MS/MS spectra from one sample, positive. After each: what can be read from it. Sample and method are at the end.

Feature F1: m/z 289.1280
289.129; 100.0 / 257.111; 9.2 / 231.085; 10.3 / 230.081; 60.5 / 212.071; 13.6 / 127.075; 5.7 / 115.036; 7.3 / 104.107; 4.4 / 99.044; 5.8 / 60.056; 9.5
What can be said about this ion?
Fragments with one fitting formula: 104.107 C5H14NO+. Candidate ion formulas, none certain: C14H17N4O3+ 0.46. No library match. It comes off at 33 s.

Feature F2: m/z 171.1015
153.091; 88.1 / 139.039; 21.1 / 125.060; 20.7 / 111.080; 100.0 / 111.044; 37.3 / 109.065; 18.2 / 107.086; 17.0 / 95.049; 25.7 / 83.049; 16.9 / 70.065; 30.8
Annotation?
Precursor loses H2O to 153.091, C2H6O to 125.060, C2H4O2 to 111.080, CH2O2 + H2O to 107.086. Fragments with one fitting formula: 107.086 C8H11+. No formula scored well. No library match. It comes off at 39 s.

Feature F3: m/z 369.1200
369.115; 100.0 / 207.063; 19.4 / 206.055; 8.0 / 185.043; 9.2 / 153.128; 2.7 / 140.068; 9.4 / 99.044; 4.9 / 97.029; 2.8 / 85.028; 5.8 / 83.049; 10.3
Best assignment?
Fragments with one fitting formula: 85.028 C4H5O2+. No formula scored well. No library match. It comes off at 35 s.

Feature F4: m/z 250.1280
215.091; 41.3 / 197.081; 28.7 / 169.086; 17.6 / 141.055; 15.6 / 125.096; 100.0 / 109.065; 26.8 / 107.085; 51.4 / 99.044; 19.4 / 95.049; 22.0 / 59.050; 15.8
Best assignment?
Ion formula probably C10H20NO6+. Confidence 0.72. It comes off at 31 s.
Assigned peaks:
  59.050 C3H7O+
  95.049 C6H7O+
  99.044 C5H7O2+
  107.085 C8H11+
  109.065 C7H9O+
  141.055 C7H9O3+
  169.086 C9H13O3+
  197.081 C10H13O4+
  215.091 C10H15O5+

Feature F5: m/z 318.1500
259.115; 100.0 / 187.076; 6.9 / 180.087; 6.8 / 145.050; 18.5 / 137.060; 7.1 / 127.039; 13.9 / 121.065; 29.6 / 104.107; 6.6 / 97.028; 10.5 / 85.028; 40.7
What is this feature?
Fragments with one fitting formula: 104.107 C5H14NO+, 85.028 C4H5O2+. No formula scored well. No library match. It comes off at 35 s.

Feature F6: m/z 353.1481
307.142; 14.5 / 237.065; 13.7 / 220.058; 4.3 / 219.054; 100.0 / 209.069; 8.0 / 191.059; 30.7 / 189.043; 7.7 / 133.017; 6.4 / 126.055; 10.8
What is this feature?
Precursor loses CH2O2 to 307.142. Candidate ion formulas, none certain: C12H25N4O6S+ 0.17. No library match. It comes off at 39 s.

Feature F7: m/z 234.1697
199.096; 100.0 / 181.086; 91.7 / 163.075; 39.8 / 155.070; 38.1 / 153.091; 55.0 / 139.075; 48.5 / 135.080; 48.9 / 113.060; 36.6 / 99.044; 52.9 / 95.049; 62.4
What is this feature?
Ion C11H24NO4+, likely [M+NH4]+ of C11H20O4; structure open. A better scan would help confirm this. Confidence 0.70. It comes off at 32 s.
Assigned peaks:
  95.049 C6H7O+
  99.044 C5H7O2+
  113.060 C6H9O2+
  139.075 C8H11O2+
  153.091 C9H13O2+

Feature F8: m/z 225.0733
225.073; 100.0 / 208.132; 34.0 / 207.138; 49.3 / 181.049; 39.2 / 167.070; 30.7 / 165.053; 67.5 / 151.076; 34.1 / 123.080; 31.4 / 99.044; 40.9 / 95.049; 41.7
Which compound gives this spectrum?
Ion formula probably C9H14NaO5+. Confidence 0.69. It comes off at 32 s.
Assigned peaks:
  95.049 C6H7O+
  99.044 C5H7O2+
  151.076 C9H11O2+
  165.053 C7H10NaO3+
  167.070 C9H11O3+
  225.073 C9H14NaO5+ precursor
Candidates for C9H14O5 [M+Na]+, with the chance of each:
  0.16 Diethyl 2-methyl-3-oxosuccinate, CCOC(=O)C(=O)C(C)C(=O)OCC
  0.84 none of these

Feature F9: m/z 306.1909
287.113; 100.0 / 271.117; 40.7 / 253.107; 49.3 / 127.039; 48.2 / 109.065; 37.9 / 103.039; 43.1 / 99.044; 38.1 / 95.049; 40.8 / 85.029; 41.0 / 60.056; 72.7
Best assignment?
Ion formula probably C14H28NO6+. A better scan would help confirm this. Confidence 0.75. It comes off at 43 s.
Assigned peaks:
  85.029 C4H5O2+
  95.049 C6H7O+
  99.044 C5H7O2+
  103.039 C4H7O3+
  109.065 C7H9O+
  127.039 C6H7O3+

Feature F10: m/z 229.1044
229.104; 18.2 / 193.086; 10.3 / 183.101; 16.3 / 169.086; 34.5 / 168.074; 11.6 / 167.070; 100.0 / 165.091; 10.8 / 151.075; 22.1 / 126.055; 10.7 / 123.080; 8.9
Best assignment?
The ion is C9H18NaO5+. A better scan would help confirm this. It comes off at 45 s.

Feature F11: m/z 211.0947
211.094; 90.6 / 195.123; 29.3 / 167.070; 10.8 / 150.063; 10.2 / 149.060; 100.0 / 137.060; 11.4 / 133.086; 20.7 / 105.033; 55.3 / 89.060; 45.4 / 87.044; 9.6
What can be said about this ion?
Candidate ion formulas, none certain: C11H15O4+ 0.79. Top candidate: [M+H]+ of C11H14O4. Assuming C11H15O4+: peaks explained: 167.070 C9H11O3+, 149.060 C9H9O2+, 137.060 C8H9O2+, 105.033 C7H5O+, 89.060 C4H9O2+, 87.044 C4H7O2+. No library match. It comes off at 32 s.

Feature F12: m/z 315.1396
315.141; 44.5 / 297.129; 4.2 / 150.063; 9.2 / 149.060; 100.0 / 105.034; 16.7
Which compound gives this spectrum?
Candidate ion formulas, none certain: C10H23N2O9+ 0.15. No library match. It comes off at 44 s.

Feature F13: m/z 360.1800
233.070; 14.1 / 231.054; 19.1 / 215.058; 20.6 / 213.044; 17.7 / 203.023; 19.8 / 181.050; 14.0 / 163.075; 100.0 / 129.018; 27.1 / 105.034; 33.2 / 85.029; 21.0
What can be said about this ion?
Ion formula probably C20H26NO5+. Confidence 0.68. It comes off at 42 s.
Assigned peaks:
  85.029 C4H5O2+
  105.034 C7H5O+
  129.018 C5H5O4+
  163.075 C10H11O2+
  181.050 C9H9O4+
  213.044 C12H7NO3+•
  215.058 C12H9NO3+•
  231.054 C12H9NO4+•
Candidates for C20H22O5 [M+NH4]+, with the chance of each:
  0.18 Di(propylene glycol) dibenzoate, CC(COCC(C)OC(=O)c1ccccc1)OC(=O)c1ccccc1
  0.04 2-(2-benzoyloxypropoxy)propyl benzoate, CC(COC(=O)c1ccccc1)OCC(C)OC(=O)c1ccccc1
  0.78 none of these

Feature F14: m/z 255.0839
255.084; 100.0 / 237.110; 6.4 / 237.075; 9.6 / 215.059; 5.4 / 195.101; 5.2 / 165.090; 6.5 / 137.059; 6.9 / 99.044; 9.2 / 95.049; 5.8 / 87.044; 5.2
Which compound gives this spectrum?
Ion formula probably C10H16NaO6+. Confidence 0.65. It comes off at 36 s.
Assigned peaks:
  87.044 C4H7O2+
  95.049 C6H7O+
  99.044 C5H7O2+
  137.059 C8H9O2+
  237.075 C10H14NaO5+
  255.084 C10H16NaO6+ precursor

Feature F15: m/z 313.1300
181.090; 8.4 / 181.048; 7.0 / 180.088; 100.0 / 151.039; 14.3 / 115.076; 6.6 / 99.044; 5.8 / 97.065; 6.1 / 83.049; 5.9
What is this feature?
Candidate ion formulas, none certain: C16H17N4O3+ 0.34. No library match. It comes off at 34 s.

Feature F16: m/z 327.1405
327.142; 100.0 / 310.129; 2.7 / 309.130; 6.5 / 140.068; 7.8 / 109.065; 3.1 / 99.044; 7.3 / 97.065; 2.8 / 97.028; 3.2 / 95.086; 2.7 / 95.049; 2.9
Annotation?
Precursor loses H2O to 309.130. Fragments with one fitting formula: 95.086 C7H11+. No formula scored well. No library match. It comes off at 34 s.

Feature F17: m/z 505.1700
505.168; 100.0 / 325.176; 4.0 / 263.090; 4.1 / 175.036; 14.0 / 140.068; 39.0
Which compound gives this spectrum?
Ion formula probably C23H30NaO11+. A better scan would help confirm this. It comes off at 42 s.

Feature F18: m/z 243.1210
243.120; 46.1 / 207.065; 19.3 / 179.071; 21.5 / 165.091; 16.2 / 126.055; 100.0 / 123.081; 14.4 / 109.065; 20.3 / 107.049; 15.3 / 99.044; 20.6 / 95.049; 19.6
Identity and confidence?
Ion formula probably C12H19O5+. A better scan would help confirm this. Confidence 0.78. It comes off at 42 s.
Assigned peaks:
  95.049 C6H7O+
  99.044 C5H7O2+
  107.049 C7H7O+
  109.065 C7H9O+
  165.091 C10H13O2+
  179.071 C10H11O3+
  243.120 C12H19O5+ precursor

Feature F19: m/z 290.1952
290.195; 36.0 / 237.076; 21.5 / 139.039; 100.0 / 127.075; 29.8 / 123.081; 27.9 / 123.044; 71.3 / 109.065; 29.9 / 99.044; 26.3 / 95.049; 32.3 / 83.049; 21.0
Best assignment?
Ion formula probably C14H28NO5+. A better scan would help confirm this. Confidence 0.78. It comes off at 45 s.
Assigned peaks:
  83.049 C5H7O+
  95.049 C6H7O+
  99.044 C5H7O2+
  109.065 C7H9O+
  123.044 C7H7O2+
  127.075 C7H11O2+
  139.039 C7H7O3+
  290.195 C14H28NO5+ precursor

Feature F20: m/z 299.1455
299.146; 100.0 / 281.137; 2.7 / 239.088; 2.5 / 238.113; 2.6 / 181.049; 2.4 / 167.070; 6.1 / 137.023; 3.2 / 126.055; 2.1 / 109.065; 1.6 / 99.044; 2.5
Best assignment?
Ion C13H24NaO6+, likely [M+Na]+ of C13H24O6; structure open. A better scan would help confirm this. Confidence 0.71. It comes off at 33 s.
Assigned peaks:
  99.044 C5H7O2+
  109.065 C7H9O+
  137.023 C7H5O3+
  239.088 C10H16NaO5+
  281.137 C13H22NaO5+
  299.146 C13H24NaO6+ precursor

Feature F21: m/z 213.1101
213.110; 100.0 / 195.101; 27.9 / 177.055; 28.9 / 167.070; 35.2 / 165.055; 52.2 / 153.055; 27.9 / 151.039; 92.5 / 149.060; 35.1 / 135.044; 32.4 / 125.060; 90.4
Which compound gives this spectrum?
Precursor loses H2O to 195.101. No formula scored well. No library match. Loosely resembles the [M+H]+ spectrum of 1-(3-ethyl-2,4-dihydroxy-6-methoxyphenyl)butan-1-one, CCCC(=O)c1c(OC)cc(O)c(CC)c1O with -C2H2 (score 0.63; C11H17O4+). It comes off at 43 s.

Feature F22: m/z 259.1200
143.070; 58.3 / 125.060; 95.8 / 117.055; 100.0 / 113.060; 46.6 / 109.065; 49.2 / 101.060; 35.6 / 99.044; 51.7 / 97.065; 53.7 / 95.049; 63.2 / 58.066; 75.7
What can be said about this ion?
Fragments with one fitting formula: 58.066 C3H8N+. Candidate ion formulas, none certain: C11H20N2O3P+ 0.12. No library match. It comes off at 45 s.

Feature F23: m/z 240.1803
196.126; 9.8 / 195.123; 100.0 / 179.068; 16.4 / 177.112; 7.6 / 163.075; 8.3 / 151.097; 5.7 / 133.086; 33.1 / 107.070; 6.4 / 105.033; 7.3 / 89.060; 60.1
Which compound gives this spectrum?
[M+NH4]+ of C10H22O5, probably 3,6,9,12-Tetraoxatetradecan-1-ol, CCOCCOCCOCCOCCO. Likely class: Organooxygen compounds. Confidence 0.70. It comes off at 32 s.
Assigned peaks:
  89.060 C4H9O2+
  107.070 C4H11O3+ (*OCCOCCO)
  151.097 C6H15O4+ (*OCCOCCOCCO)
  177.112 C8H17O4+
  195.123 C8H19O5+
Candidates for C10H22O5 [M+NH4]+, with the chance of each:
  0.70 3,6,9,12-Tetraoxatetradecan-1-ol, CCOCCOCCOCCOCCO
  0.30 none of these

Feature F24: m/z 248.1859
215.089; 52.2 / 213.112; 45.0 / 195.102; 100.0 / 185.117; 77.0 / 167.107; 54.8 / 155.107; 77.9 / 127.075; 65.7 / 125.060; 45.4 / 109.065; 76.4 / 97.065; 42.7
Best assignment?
Ion formula probably C12H26NO4+. Confidence 0.62. It comes off at 41 s.
Assigned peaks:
  97.065 C6H9O+
  109.065 C7H9O+
  125.060 C7H9O2+
  127.075 C7H11O2+
  155.107 C9H15O2+
  167.107 C10H15O2+
  185.117 C10H17O3+

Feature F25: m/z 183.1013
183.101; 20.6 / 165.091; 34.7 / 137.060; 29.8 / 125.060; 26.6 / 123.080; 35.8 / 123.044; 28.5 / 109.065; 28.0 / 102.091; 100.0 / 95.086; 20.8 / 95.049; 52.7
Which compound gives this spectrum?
Ion C10H15O3+, likely [M+H]+ of C10H14O3; structure open. Confidence 0.86. It comes off at 33 s.
Assigned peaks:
  95.049 C6H7O+
  95.086 C7H11+
  109.065 C7H9O+
  123.044 C7H7O2+
  125.060 C7H9O2+
  137.060 C8H9O2+
  165.091 C10H13O2+
  183.101 C10H15O3+ precursor

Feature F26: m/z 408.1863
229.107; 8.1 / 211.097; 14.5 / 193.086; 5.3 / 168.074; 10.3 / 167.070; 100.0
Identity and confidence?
[M+NH4]+ of C17H26O10; a weak lead is COc1cc(CC(O)CO)cc(OC)c1OC1OC(CO)C(O)C(O)C1O or something close to it. Confidence 0.53. It comes off at 37 s.
Assigned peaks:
  167.070 C9H11O3+
  193.086 C11H13O3+
  211.097 C11H15O4+
  229.107 C11H17O5+
Candidates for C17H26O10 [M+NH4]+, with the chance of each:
  0.53 COc1cc(CC(O)CO)cc(OC)c1OC1OC(CO)C(O)C(O)C1O
  0.10 Todatriol glucoside, COc1cc(CC(O)COC2OC(CO)C(O)C(O)C2O)cc(O)c1OC
  0.06 COc1cc(CC(O)COC2OC(CO)C(O)C(O)C2O)cc(OC)c1O
  0.31 none of these

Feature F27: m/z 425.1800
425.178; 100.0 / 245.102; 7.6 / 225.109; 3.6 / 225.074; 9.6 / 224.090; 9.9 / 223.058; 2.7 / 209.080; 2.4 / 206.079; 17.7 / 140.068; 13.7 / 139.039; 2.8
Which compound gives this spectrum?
Ion C19H30NaO9+, likely [M+Na]+ of C19H30O9; structure open. Another ion of the same compound would help confirm this. Confidence 0.82. It comes off at 38 s.
Assigned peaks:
  139.039 C7H7O3+
  223.058 C9H12NaO5+
  225.074 C9H14NaO5+
  225.109 C10H18NaO4+
  245.102 C11H17O6+
  425.178 C19H30NaO9+ precursor

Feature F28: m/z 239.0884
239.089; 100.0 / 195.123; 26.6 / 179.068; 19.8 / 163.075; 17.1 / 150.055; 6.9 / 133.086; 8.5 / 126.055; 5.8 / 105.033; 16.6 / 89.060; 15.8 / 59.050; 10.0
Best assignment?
Ion formula probably C10H16NaO5+. A better scan would help confirm this. Confidence 0.76. It comes off at 36 s.
Assigned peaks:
  59.050 C3H7O+
  89.060 C4H9O2+
  105.033 C7H5O+
  163.075 C10H11O2+
  179.068 C8H12NaO3+
  239.089 C10H16NaO5+ precursor

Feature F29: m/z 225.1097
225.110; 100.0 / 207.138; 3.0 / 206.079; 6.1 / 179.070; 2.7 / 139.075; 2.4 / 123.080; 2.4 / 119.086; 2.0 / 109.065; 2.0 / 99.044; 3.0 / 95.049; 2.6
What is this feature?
Ion formula probably C10H18NaO4+. A better scan would help confirm this. Confidence 0.76. It comes off at 40 s.
Assigned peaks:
  95.049 C6H7O+
  99.044 C5H7O2+
  109.065 C7H9O+
  119.086 C9H11+
  139.075 C8H11O2+
  225.110 C10H18NaO4+ precursor

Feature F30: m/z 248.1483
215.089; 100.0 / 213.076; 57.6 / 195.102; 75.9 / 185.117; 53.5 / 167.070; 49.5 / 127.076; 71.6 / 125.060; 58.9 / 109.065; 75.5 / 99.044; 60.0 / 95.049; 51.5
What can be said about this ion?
Ion C11H22NO5+, likely [M+NH4]+ of C11H18O5; structure open. Confidence 0.96. It comes off at 38 s.
Assigned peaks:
  95.049 C6H7O+
  99.044 C5H7O2+
  109.065 C7H9O+
  125.060 C7H9O2+
  127.076 C7H11O2+
  167.070 C9H11O3+
  185.117 C10H17O3+
  195.102 C11H15O3+

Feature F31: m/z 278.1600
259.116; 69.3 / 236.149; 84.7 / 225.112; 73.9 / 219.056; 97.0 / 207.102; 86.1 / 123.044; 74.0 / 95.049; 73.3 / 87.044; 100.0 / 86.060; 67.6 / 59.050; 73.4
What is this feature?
Ion formula probably C12H24NO6+. A better scan would help confirm this. Confidence 0.88. It comes off at 38 s.
Assigned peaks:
  59.050 C3H7O+
  87.044 C4H7O2+
  95.049 C6H7O+
  123.044 C7H7O2+
  207.102 C12H15O3+
  225.112 C12H17O4+
  236.149 C10H22NO5+

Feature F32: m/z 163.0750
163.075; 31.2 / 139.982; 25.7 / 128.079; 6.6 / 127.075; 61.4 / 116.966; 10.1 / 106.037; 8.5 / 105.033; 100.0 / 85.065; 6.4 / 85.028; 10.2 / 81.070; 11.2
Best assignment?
Ion C10H11O2+, likely [M+H]+ of C10H10O2; structure open. Confidence 0.74. It comes off at 32 s.
Assigned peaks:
  81.070 C6H9+
  85.028 C4H5O2+
  105.033 C7H5O+
  163.075 C10H11O2+ precursor
Candidates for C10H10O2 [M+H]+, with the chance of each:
  0.14 Benzoylacetone, CC(=O)CC(=O)c1ccccc1
  0.10 Allyl benzoate, C=CCOC(=O)c1ccccc1
  0.76 none of these

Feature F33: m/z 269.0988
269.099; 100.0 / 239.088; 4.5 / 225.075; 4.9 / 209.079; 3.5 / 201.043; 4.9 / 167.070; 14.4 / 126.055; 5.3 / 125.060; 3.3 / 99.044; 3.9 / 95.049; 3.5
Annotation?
Precursor loses CH2O to 239.088, C2H4O2 to 209.079. No formula scored well. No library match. It comes off at 32 s.

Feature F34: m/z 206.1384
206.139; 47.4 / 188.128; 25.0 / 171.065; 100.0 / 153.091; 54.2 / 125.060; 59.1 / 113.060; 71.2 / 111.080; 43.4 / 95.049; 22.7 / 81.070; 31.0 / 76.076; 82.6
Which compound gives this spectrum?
The ion is C9H20NO4+. Confidence 1.00. It comes off at 33 s.
Assigned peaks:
  76.076 C3H10NO+
  81.070 C6H9+
  95.049 C6H7O+
  111.080 C7H11O+
  113.060 C6H9O2+
  125.060 C7H9O2+
  153.091 C9H13O2+
  188.128 C9H18NO3+
  206.139 C9H20NO4+ precursor

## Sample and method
Organism: Homo sapiens
Instrument: Q Exactive
Sample metadata: material: oral cavity swab; time: day 6; extract: ethanol-water (9:1); method: C18 reverse phase, positive ESI, Q Exactive
